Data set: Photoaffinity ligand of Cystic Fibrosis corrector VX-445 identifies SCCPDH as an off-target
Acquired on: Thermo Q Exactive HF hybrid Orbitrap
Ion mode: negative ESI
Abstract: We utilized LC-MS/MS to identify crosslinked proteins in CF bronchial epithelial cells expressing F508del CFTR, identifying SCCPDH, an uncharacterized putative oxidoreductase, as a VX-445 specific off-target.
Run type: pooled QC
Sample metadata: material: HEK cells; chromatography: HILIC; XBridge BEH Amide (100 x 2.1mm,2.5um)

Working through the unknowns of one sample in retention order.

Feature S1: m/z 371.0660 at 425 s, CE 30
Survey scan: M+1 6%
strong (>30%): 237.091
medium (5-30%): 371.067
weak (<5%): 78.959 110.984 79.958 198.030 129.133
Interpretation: Ranked ion formulas (unconfirmed): C12H21O9P2- (93% of fragment height); C19H16O6P- (85% of fragment height). If right, neutral C12H22O9P2, [M-H]-.

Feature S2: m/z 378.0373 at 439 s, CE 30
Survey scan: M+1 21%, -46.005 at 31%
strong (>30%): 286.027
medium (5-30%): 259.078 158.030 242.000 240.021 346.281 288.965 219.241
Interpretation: Ranked ion formulas (unconfirmed): C16H13FN3O3S2- (84% of fragment height).

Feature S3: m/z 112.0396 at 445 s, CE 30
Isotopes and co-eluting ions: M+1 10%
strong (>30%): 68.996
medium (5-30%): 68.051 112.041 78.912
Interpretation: Best ion formula, uncertain: C5H6NO2-. May be an in-source fragment. Some main peaks are unassigned, so the spectrum may be mixed.

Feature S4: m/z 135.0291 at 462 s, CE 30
strong (>30%): 75.009 [C2H3O3-] 135.029 [C4H7O5- precursor]
medium (5-30%): 126.584 69.655 101.370 50.404 60.429
Interpretation: Composition C4H7O5-; not identified further. A better scan would help confirm this. The spectrum may be mixed.

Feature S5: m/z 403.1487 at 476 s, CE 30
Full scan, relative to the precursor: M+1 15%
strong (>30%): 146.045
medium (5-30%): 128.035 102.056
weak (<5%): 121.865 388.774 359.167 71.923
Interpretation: Ranked ion formulas (unconfirmed): C13H28N2O10P- (78% of fragment height); C20H23N2O7- (71% of fragment height).

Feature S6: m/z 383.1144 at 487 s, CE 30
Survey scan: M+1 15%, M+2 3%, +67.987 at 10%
strong (>30%): 134.046
medium (5-30%): 383.114 [C14H19N6O5S- precursor] 188.039 [C7H10NO3S-]
weak (<5%): 232.758
Interpretation: [M-H]- of C14H20N6O5S; best candidate, uncertain: S-adenosylhomocysteine, Nc1ncnc2c1ncn2C1OC(CSCCC(N)C(=O)O)C(O)C1O. Likely class: 5'-deoxyribonucleosides.
Structure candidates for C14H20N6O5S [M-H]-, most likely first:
  S-adenosylhomocysteine, Nc1ncnc2c1ncn2C1OC(CSCCC(N)C(=O)O)C(O)C1O 0.58
  Nc1ncnc2c1ncn2C1OC(CNC(CCS)C(=O)O)C(O)C1O 0.04
  Nc1ncnc2c1ncn2C1OC(C(S)CCC(N)C(=O)O)C(O)C1O 0.03
  not listed 0.35

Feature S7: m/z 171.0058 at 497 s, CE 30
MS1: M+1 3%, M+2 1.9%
strong (>30%): 78.959 [O3P-]
medium (5-30%): 171.006 [C3H8O6P- precursor] 96.970 [H2O4P-]
Interpretation: C3H8O6P-; most likely C3H9O6P as [M-H]-. No structure assigned.
Structure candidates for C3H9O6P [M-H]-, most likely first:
  Glycerol 3-phosphate, O=P(O)(O)OCC(O)CO 0.48
  Glycerol 2-phosphate, O=P(O)(O)OC(CO)CO 0.23
  not listed 0.29

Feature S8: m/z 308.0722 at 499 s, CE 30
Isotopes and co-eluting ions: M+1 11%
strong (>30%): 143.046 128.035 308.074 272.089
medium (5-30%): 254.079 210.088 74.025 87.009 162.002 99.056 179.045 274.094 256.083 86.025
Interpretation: No confident match or formula.

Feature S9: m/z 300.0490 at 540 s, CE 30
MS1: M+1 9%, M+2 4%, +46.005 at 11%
strong (>30%): 78.959 [O3P-] 96.969 [H2O4P-] 300.049 [C8H15NO9P- precursor]
medium (5-30%): 199.001 [C4H8O7P-]
weak (<5%): 138.979 282.039 210.143
Interpretation: [M-H]- of C8H16NO9P; best candidate, uncertain: N-Acetyl-D-Glucosamine 6-Phosphate, CC(=O)NC1C(O)OC(COP(=O)(O)O)C(O)C1O. Likely class: Organooxygen compounds.
Structure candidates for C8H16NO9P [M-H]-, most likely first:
  N-Acetyl-D-Glucosamine 6-Phosphate, CC(=O)NC1C(O)OC(COP(=O)(O)O)C(O)C1O 0.61
  CC(=O)NC(C=O)C(O)C(O)C(O)COP(=O)(O)O 0.07
  not listed 0.32

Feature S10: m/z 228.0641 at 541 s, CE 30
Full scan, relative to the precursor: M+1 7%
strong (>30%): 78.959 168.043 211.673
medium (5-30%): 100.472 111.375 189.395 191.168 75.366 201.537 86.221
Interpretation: Composition C6H15NO6P-; not identified further. Some main peaks are unassigned, so the spectrum may be mixed.

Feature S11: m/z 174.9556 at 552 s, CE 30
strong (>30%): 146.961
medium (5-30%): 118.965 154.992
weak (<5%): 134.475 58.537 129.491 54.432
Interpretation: Likely inorganic or metal-containing ion.

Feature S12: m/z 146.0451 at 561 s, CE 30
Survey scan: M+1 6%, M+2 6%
strong (>30%): 102.056 [C4H8NO2-] 128.035 [C5H6NO3-]
medium (5-30%): 102.948 79.071 58.959 126.051
Interpretation: Composition C5H8NO4-; not identified further. A better scan would help confirm this.

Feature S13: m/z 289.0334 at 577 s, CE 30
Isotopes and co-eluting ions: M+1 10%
strong (>30%): 96.970 [H2O4P-]
medium (5-30%): 78.959 [O3P-] 289.032 [C7H14O10P- precursor]
weak (<5%): 101.024 [C4H5O3-] 199.001 138.979 168.990 228.989 247.188 148.831 72.971
Interpretation: [M-H]- of C7H15O10P; best candidate, uncertain: Sedoheptulose 7-phosphate, O=C(CO)C(O)C(O)C(O)C(O)COP(=O)(O)O. Likely class: Organooxygen compounds.
Structure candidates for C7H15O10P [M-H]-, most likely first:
  Sedoheptulose 7-phosphate, O=C(CO)C(O)C(O)C(O)C(O)COP(=O)(O)O 0.55
  O=P(O)(O)OCC1OC(O)(CO)C(O)C(O)C1O 0.05
  not listed 0.40

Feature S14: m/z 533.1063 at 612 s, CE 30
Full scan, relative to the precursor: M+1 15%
strong (>30%): 428.028 [C11H16N3O11P2-] 304.035
medium (5-30%): 78.959 [O3P-] 238.755 96.970 [H2O4P-] 144.833 298.991 141.998 126.039 81.935
Interpretation: Likely Citicoline, C[N+](C)(C)CCOP(=O)(O)OP(=O)([O-])OCC1OC(n2ccc(N)nc2=O)C(O)C1O or a close isomer (C14H26N4O11P2, [M+HCOO]-). Likely class: Pyrimidine nucleotides.
Structure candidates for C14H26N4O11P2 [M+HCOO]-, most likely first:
  Citicoline, C[N+](C)(C)CCOP(=O)(O)OP(=O)([O-])OCC1OC(n2ccc(N)nc2=O)C(O)C1O 0.46
  not listed 0.54

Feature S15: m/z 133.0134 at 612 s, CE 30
strong (>30%): 115.003 [C4H3O4-] 71.014 [C3H3O2-]
medium (5-30%): 86.631 94.435 88.643 69.809 56.479 50.418
Interpretation: Composition C4H5O5-; not identified further. The spectrum may be mixed.

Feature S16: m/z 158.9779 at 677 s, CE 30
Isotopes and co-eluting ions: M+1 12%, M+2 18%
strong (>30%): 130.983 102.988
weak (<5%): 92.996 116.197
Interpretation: Probably not a sample metabolite as such: magnesium adduct ion, MgC3H3O6-. A better scan would help confirm this.

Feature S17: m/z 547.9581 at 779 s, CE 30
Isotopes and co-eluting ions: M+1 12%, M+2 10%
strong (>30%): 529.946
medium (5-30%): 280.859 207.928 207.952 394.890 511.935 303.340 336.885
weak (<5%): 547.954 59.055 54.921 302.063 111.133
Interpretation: Likely inorganic or metal-containing ion.

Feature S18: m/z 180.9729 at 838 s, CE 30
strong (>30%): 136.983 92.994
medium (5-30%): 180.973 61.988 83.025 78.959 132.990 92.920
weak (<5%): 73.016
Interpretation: Likely inorganic or metal-containing ion.

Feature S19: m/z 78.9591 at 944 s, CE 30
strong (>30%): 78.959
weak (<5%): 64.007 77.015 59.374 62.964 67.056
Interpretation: Best ion formula, uncertain: CClO2-.

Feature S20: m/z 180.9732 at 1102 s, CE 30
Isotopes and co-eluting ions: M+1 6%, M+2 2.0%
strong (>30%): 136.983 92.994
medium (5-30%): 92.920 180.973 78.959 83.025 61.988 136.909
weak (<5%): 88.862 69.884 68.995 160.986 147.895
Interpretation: Likely inorganic or metal-containing ion.
